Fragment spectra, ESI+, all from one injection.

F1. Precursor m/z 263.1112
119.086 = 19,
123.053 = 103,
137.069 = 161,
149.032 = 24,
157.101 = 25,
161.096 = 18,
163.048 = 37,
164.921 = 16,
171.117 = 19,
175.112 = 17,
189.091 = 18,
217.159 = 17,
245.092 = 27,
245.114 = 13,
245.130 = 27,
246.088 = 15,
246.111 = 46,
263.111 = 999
Ion C10H16N4NaO3+, likely [M+Na]+ of C10H16N4O3; structure open. This ion alone may not settle the call. Eluted at 1.2 min.
Assigned peaks: 123.053: C4H8N2NaO+ (loss of C6H8N2O2); 137.069: C5H10N2NaO+ (loss of C5H6N2O2); 149.032: C5H6N2NaO2+ (loss of C5H10N2O); 161.096: C9H11N3+•; 163.048: C6H8N2NaO2+ (loss of C4H8N2O); 175.112: C10H13N3+•; 189.091: C10H11N3O+•; 263.111: C10H16N4NaO3+ precursor

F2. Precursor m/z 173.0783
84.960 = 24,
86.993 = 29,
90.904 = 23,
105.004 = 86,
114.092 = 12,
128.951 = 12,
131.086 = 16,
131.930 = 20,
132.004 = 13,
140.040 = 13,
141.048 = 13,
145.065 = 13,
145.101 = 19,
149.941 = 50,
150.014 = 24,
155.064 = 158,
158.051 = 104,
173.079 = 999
Best ion formula, uncertain: C6H14NaO4+. The call may need more than this one scan. Eluted at 1.0 min.

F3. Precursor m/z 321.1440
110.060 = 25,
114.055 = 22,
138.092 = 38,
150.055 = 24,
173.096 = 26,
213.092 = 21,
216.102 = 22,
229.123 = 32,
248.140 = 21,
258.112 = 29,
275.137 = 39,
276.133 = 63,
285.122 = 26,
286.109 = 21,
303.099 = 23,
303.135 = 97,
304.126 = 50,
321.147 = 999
Neutral losses: H2O to 303.135. Small ions: 138.092 C8H12NO+, 114.055 C5H8NO2+, 110.060 C6H8NO+. No formula scored well. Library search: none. Eluted at 2.3 min.

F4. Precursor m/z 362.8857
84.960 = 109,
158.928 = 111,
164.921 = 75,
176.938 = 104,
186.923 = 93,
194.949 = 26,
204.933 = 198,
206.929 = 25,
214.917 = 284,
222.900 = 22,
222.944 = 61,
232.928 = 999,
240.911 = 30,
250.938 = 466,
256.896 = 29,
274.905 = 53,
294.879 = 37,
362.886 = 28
Likely inorganic or metal-containing ion. Eluted at 0.8 min.

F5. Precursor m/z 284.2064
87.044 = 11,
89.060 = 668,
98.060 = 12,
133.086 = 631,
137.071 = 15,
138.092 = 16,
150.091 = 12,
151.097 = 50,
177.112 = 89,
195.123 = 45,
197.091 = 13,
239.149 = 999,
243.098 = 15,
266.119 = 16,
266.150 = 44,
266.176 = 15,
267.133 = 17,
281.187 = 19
Tentatively 3,6,9,12,15-Pentaoxaheptadecan-1-ol, CCOCCOCCOCCOCCOCCO (C12H26O6, [M+NH4]+). Eluted at 2.4 min.
Possible structures for C12H26O6 [M+NH4]+ (probability): 3,6,9,12,15-Pentaoxaheptadecan-1-ol, CCOCCOCCOCCOCCOCCO 0.54; other 0.46
Assigned peaks: 89.060: C4H9O2+ (loss of C8H21NO4); 151.097: C6H15O4+ (loss of C6H15NO2); 195.123: C8H19O5+ (loss of C4H11NO); 239.149: C10H23O6+ (loss of C2H7N)

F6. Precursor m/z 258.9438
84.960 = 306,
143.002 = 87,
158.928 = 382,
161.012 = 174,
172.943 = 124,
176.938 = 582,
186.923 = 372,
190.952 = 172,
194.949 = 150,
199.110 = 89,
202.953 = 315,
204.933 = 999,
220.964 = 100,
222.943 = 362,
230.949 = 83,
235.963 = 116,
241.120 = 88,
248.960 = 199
Likely inorganic or metal-containing ion. Eluted at 0.9 min.

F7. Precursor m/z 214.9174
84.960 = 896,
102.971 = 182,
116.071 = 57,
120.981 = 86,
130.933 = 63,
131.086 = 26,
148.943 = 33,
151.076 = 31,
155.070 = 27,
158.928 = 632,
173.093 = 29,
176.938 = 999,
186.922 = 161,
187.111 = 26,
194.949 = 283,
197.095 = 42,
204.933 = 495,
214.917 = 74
Likely inorganic or metal-containing ion. Eluted at 1.7 min.

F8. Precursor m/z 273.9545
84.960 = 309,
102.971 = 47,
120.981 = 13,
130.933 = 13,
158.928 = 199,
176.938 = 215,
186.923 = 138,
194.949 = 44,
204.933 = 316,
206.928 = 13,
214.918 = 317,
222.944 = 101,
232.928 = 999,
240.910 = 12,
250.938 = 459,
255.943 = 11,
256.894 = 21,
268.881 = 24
Likely inorganic or metal-containing ion. Eluted at 0.8 min.

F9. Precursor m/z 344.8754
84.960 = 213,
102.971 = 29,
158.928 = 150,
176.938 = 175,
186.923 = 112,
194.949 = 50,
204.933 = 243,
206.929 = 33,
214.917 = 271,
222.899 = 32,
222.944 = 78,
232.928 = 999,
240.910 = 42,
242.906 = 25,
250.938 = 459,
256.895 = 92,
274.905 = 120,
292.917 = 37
Likely inorganic or metal-containing ion. Eluted at 0.8 min.

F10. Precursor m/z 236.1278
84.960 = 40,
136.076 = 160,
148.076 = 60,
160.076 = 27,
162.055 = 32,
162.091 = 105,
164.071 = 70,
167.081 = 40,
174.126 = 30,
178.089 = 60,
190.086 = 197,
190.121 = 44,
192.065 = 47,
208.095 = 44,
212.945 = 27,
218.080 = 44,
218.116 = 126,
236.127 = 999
Neutral losses: C2H6O to 190.086. Small ions: 148.076 C9H10NO+, 136.076 C8H10NO+. Commonly read as 136.076 (tyrosine immonium), though other structures fit. No formula scored well. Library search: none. Eluted at 2.0 min.

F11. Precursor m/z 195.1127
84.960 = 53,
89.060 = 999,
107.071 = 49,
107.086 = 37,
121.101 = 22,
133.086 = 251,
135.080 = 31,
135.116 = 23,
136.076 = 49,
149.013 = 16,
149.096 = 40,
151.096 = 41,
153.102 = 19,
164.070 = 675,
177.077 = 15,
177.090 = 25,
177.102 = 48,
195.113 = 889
Ion C10H15N2O2+, likely [M+H]+ of C10H14N2O2; structure open. Eluted at 1.6 min.
Possible structures for C10H14N2O2 [M+H]+ (probability): O=C1C2CCCN2C(=O)C2CCCN12 0.11; Laccarin, CC(O)=C1C(O)=NC2C1=NCCC2C 0.04; other 0.85
Assigned peaks: 136.076: C8H10NO+ (loss of C2H5NO); 164.070: C9H10NO2+ (loss of CH5N); 177.102: C10H13N2O+ (loss of H2O); 195.113: C10H15N2O2+ precursor

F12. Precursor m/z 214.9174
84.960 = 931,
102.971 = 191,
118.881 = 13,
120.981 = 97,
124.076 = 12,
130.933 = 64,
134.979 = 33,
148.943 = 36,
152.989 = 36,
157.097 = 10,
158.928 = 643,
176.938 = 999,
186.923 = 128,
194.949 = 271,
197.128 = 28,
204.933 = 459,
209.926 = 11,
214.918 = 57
Likely inorganic or metal-containing ion. Eluted at 0.9 min.

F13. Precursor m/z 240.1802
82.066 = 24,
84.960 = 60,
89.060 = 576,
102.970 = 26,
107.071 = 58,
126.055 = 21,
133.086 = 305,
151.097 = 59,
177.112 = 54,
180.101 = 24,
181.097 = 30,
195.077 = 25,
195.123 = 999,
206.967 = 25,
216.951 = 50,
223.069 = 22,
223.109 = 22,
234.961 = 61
Likely 3,6,9,12-Tetraoxatetradecan-1-ol, CCOCCOCCOCCOCCO (C10H22O5, [M+NH4]+). Eluted at 1.7 min.
Possible structures for C10H22O5 [M+NH4]+ (probability): 3,6,9,12-Tetraoxatetradecan-1-ol, CCOCCOCCOCCOCCO 0.71; other 0.29
Assigned peaks: 89.060: C4H9O2+ (loss of C6H17NO3); 107.071: C4H11O3+ (loss of C6H15NO2); 151.097: C6H15O4+ (loss of C4H11NO); 177.112: C8H17O4+ (loss of C2H9NO); 195.123: C8H19O5+ (loss of C2H7N)

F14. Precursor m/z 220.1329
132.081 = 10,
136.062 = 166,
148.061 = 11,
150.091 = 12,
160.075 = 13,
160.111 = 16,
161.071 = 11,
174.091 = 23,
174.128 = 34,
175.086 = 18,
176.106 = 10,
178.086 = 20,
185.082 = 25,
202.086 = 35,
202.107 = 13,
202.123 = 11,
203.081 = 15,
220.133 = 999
Best ion formula, uncertain: C13H18NO2+. Eluted at 2.4 min.

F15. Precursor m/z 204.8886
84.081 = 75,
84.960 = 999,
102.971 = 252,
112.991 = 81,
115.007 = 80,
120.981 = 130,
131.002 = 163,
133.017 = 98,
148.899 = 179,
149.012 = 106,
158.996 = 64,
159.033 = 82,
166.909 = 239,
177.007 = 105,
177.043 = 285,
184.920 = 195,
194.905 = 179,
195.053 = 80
Likely inorganic or metal-containing ion. A better scan would help confirm this. Eluted at 0.8 min.

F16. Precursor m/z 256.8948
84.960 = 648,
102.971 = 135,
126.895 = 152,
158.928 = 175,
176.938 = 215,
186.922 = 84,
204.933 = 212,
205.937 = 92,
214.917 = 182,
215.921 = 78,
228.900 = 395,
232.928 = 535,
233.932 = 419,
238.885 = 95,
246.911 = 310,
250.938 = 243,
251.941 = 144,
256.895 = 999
Likely inorganic or metal-containing ion. Eluted at 0.8 min.

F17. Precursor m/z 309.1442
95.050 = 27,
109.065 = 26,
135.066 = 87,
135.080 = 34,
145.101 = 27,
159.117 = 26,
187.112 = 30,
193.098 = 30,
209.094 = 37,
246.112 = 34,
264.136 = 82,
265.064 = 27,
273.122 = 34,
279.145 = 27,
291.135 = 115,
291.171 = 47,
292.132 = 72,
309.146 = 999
Best ion formula, uncertain: C15H21N2O5+. This ion alone may not settle the call. Eluted at 2.3 min.
Assigned peaks: 95.050: C6H7O+; 109.065: C7H9O+; 159.117: C12H15+ (loss of C3H6N2O5); 187.112: C13H15O+ (loss of C2H6N2O4); 193.098: C10H13N2O2+ (loss of C5H8O3); 291.135: C15H19N2O4+ (loss of H2O); 309.146: C15H21N2O5+ precursor

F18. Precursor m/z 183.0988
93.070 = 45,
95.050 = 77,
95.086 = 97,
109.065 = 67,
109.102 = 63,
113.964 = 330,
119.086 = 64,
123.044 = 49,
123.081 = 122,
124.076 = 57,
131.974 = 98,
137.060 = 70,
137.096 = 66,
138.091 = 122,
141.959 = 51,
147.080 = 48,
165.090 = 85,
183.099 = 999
The ion is C6H11N6O+. Eluted at 2.5 min.

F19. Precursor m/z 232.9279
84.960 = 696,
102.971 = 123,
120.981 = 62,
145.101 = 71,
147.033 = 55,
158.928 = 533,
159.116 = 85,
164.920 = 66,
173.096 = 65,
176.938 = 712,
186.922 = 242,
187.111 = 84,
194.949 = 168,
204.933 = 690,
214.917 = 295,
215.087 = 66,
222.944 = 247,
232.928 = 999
Likely inorganic or metal-containing ion. Eluted at 1.2 min.

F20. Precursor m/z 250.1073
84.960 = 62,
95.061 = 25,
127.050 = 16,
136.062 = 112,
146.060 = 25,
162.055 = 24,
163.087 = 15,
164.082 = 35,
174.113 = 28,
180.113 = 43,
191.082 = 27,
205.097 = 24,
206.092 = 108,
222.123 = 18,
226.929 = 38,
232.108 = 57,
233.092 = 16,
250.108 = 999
Small ions: 174.113 C8H16NO3+, 136.062 C5H6N5+, 127.050 C5H7N2O2+, 95.061 C5H7N2+. Commonly read as 136.062 (protonated adenine), though other structures fit. No formula scored well. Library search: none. Eluted at 0.9 min.

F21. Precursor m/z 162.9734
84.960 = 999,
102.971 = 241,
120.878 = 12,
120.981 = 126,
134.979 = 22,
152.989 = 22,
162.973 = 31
Likely inorganic or metal-containing ion. Eluted at 0.8 min.

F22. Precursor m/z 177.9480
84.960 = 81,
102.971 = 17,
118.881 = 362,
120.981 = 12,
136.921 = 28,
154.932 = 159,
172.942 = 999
Likely inorganic or metal-containing ion. Eluted at 0.8 min.

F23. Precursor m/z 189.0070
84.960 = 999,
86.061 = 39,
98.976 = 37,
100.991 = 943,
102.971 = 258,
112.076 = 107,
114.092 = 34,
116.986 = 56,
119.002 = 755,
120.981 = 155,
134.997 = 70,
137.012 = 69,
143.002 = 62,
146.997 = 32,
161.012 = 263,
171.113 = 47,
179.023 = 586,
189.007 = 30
Probably not a sample metabolite as such: calcium adduct ion, CaC5H9O5+. Eluted at 0.9 min.

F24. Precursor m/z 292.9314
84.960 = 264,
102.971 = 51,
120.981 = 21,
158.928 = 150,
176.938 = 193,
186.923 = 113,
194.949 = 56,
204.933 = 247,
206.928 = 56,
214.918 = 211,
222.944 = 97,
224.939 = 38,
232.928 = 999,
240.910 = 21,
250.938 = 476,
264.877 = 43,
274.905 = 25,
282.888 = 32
Likely inorganic or metal-containing ion. Eluted at 0.8 min.

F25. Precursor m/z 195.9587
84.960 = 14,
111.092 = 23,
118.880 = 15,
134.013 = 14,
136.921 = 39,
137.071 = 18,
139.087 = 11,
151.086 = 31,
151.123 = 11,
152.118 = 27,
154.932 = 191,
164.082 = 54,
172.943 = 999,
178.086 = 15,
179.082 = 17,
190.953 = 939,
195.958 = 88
Likely inorganic or metal-containing ion. Eluted at 0.9 min.

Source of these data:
Source given for the study: environmental samples
MS platform: Q Exactive
Preparation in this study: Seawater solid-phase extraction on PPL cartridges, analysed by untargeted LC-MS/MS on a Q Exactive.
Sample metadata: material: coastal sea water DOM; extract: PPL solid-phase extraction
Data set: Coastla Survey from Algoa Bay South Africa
Keywords: DOM, South Africa, Algoa Bay, Environmental Metabolomics, NTS
